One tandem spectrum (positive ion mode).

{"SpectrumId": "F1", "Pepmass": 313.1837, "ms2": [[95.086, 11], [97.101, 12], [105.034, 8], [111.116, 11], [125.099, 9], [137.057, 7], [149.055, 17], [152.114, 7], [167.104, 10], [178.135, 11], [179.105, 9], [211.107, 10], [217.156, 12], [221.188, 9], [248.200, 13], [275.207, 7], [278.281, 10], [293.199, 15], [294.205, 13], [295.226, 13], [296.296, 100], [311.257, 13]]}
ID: By mass alone: 111.116 C8H15+, 97.101 C7H13+, 95.086 C7H11+. RT = 347 s

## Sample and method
Species: Homo sapiens
Instrument: maXis
Study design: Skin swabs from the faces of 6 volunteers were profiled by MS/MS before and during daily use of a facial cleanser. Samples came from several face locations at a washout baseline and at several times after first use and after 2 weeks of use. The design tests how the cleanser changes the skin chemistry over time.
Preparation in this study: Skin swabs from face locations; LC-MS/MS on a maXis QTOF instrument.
Time: day 1, 24 hours after first use
Treatment: Colgate facial cleanser
Material: facial skin swab
Project: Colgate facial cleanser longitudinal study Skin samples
Tags: Facial cleanser, skin, temporal
Accession: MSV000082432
